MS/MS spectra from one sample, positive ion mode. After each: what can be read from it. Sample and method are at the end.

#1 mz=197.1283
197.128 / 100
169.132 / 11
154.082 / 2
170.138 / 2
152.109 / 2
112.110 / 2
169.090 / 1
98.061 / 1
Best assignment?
Tentative composition C10H17N2O2+. RT 77 s.
Peaks: 197.128 C10H17N2O2+ precursor; 169.132 C9H17N2O+ loss of CO; 112.110 C7H14N+ loss of C3H3NO2; 98.061 C5H8NO+ loss of C5H9NO
Chance of each structure for C10H16N2O2 [M+H]+: 0.12 6-ethyl-1-(1-methylcyclopropyl)piperazine-2,5-dione, CCC1C(=O)NCC(=O)N1C1(C)CC1; 0.04 11-methyl-1,4-diazaspiro[5.5]undecane-2,5-dione, CC1CCCCC12NC(=O)CNC2=O; 0.84 something else

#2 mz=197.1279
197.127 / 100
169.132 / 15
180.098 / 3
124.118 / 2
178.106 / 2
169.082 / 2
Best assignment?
C10H17N2O2+; most likely C10H16N2O2 as [M+H]+. No structure assigned. RT 80 s.
Peaks: 197.127 C10H17N2O2+ precursor; 169.132 C9H17N2O+ loss of CO

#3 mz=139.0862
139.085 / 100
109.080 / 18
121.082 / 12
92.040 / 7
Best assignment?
Tentative composition C7H11N2O+. RT 116 s.

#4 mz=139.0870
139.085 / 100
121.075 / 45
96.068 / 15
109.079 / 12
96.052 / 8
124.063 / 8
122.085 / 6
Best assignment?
C7H11N2O+; most likely C7H10N2O as [M+H]+. No structure assigned. RT 150 s.
Peaks: 139.085 C7H11N2O+ precursor; 121.075 C7H9N2+ loss of H2O
Chance of each structure for C7H10N2O [M+H]+: 0.25 2-(3-methylpyrazin-2-yl)ethanol, Cc1nccnc1CCO; 0.21 2-(6-methylpyrazin-2-yl)ethanol, Cc1cncc(CCO)n1; 0.05 2-(5-methylpyrazin-2-yl)ethanol, Cc1cnc(CCO)cn1; 0.03 3-(2-methyl-1H-imidazol-5-yl)prop-2-en-1-ol, Cc1ncc(C=CCO)[nH]1; 0.46 something else

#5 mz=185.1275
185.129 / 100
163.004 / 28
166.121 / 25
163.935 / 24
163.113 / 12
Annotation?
Tentative composition C9H17N2O2+. RT 156 s.

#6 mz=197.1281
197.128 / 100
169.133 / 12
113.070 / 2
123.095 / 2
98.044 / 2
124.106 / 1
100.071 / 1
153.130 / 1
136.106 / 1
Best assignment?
Tentative composition C10H17N2O2+. RT 161 s.
Peaks: 197.128 C10H17N2O2+ precursor; 169.133 C9H17N2O+ loss of CO; 113.070 C5H9N2O+ loss of C5H8O

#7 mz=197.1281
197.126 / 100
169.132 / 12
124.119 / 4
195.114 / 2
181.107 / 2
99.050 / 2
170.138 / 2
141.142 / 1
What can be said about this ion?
Tentative composition C10H17N2O2+. RT 164 s.

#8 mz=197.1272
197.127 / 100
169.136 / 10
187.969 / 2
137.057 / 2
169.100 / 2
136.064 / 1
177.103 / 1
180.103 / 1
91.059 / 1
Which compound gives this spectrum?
Tentative composition C10H17N2O2+. This scan alone may not settle the call. RT 209 s.

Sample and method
Mass spectrometer: maXis
Study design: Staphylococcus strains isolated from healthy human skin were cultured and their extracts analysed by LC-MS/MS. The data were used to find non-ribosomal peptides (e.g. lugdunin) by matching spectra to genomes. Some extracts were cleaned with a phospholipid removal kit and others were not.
Run type: blank
Data set: Staphylococcus healthy skin isolates
